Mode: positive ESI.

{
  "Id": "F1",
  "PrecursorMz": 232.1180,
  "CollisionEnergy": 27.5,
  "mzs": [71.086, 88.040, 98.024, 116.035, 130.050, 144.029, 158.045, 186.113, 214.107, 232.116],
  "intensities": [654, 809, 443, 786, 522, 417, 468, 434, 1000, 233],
  "label": ["C5H11+", "C3H6NO2+", "C4H4NO2+", "C4H6NO3+", "C5H8NO3+", "C5H6NO4+", "C6H8NO4+", "C9H16NO3+", "C10H16NO4+", "C10H18NO5+ precursor"]
}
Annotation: C10H18NO5+; most likely C10H17NO5 as [M+H]+. No structure assigned. Estimated probability 0.82.

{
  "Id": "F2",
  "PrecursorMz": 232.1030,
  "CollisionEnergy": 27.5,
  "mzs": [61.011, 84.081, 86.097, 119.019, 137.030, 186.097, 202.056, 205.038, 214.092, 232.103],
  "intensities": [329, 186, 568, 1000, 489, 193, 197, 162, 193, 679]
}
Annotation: Precursor loses H2O to 214.092, CH2O2 to 186.097.

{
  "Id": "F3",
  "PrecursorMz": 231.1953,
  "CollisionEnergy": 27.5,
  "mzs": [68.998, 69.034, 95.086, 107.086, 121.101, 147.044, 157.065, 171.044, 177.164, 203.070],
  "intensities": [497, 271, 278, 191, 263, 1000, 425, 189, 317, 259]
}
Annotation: Ion formula probably C13H27O3+. This spectrum alone may not be enough to confirm it.

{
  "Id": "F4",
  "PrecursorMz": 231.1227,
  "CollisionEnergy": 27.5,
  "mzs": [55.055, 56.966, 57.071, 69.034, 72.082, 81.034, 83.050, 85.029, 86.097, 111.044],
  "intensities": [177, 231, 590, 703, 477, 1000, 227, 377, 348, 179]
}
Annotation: Small ions: 111.044 C6H7O2+.

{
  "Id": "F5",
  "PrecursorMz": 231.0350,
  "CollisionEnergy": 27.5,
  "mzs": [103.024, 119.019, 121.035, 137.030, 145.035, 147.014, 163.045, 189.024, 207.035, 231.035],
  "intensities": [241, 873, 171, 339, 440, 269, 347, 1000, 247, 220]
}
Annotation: Precursor loses C2H2O to 189.024, C3H2O3 to 145.035.

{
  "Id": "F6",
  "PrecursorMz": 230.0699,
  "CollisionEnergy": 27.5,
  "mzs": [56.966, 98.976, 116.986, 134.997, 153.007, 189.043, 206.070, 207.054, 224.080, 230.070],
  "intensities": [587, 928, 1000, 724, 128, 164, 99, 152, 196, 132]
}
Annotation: Probably not a sample metabolite as such: calcium adduct ion, CaC8H16NO4+. Estimated probability 0.90.

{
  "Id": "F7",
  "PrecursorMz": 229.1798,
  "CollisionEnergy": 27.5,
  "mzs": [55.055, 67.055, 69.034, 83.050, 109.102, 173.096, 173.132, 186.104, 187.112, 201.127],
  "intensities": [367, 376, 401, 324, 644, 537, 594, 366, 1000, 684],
  "label": ["C4H7+", "C5H7+", "C4H5O+", "C5H7O+", "C8H13+", "", "", "", "", ""]
}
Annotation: Ion formula C13H25O3+; adduct and structure open. Estimated probability 0.98.

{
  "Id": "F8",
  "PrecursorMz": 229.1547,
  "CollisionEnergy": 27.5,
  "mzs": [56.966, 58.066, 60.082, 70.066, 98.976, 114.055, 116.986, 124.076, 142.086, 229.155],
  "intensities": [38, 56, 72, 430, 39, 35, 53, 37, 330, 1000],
  "label": ["", "C3H8N+", "C3H10N+", "C4H8N+", "", "C5H8NO2+", "", "C7H10NO+", "C7H12NO2+", "C11H21N2O3+ precursor"]
}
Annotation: [M]+ of C11H21N2O3; best candidate, uncertain: Tmap, CC(C(=O)N1CCCC1C(=O)[O-])[N+](C)(C)C. Class: Carboxylic acids and derivatives. Estimated probability 0.68.
Candidates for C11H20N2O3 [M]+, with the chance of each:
  Tmap, CC(C(=O)N1CCCC1C(=O)[O-])[N+](C)(C)C (68%)
  not listed (32%)

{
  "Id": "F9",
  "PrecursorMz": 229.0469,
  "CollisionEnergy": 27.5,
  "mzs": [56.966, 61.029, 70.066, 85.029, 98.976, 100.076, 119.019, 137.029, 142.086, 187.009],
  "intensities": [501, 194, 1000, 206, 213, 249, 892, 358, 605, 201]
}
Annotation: Not annotated.

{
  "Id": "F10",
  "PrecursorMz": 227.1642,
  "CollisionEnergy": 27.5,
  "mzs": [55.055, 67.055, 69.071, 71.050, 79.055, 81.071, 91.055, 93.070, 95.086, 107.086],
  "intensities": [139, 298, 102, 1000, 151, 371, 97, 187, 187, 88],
  "label": ["C4H7+", "C5H7+", "C5H9+", "C4H7O+", "C6H7+", "C6H9+", "C7H7+", "C7H9+", "C7H11+", "C8H11+"]
}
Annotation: A weak lead: FA 12:2;O methyl ester, C13H22O3, [M+H]+. Estimated probability 0.58.

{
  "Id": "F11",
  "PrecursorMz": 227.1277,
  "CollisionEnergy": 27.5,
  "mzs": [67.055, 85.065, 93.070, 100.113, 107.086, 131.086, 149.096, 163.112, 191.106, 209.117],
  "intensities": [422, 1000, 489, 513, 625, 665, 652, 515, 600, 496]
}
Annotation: Precursor loses H2O to 209.117, 2 H2O to 191.106, CH2O2 + H2O to 163.112. Small ions: 163.112 C11H15O+, 149.096 C10H13O+, 107.086 C8H11+, 93.070 C7H9+.

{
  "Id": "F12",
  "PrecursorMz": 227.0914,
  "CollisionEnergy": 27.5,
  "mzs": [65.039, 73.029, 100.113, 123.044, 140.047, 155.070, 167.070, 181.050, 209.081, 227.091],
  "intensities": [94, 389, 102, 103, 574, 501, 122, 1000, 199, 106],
  "label": ["C5H5+", "C3H5O2+", "", "C7H7O2+", "C7H8O3+•", "C8H11O3+", "C9H11O3+", "C9H9O4+", "C11H13O4+", "C11H15O5+ precursor"]
}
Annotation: [M+H]+ of C11H14O5; best candidate, uncertain: COc1cc(C(=O)CCO)cc(OC)c1O. Class: Organooxygen compounds. Estimated probability 0.67.
Candidates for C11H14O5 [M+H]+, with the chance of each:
  COc1cc(C(=O)CCO)cc(OC)c1O (67%)
  not listed (33%)

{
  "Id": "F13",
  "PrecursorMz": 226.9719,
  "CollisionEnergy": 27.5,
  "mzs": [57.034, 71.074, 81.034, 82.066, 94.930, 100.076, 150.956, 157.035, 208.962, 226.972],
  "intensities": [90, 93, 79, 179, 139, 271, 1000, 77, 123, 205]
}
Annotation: Precursor loses H2O to 208.962, C5H8O4 to 94.930.

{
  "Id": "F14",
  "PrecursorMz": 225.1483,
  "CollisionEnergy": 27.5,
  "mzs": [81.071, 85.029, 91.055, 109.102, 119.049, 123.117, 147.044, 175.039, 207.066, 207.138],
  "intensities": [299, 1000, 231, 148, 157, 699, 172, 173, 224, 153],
  "label": ["C6H9+", "C4H5O2+", "C7H7+", "C8H13+", "C8H7O+", "C9H15+", "", "", "", "C13H19O2+"]
}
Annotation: C13H21O3+; most likely C13H20O3 as [M+H]+. No structure assigned. Estimated probability 0.88.

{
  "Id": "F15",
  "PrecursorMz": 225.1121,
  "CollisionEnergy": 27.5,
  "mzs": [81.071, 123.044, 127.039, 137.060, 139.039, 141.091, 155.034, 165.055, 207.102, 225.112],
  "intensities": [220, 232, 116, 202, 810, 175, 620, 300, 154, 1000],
  "label": ["C6H9+", "C7H7O2+", "C6H7O3+", "C8H9O2+", "C7H7O3+", "C8H13O2+", "C7H7O4+", "C9H9O3+", "C12H15O3+", "C12H17O4+ precursor"]
}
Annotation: [M+H]+ of C12H16O4; best candidate, uncertain: 2,4,6-trihydroxyphenylhexan-1-one, CCCCCC(=O)c1c(O)cc(O)cc1O. Class: Organooxygen compounds. Estimated probability 0.59.
Candidates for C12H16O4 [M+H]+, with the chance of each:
  2,4,6-trihydroxyphenylhexan-1-one, CCCCCC(=O)c1c(O)cc(O)cc1O (59%)
  not listed (41%)

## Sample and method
Species named by the depositors: Indigofera bungeana
MS platform: Q Exactive
Title: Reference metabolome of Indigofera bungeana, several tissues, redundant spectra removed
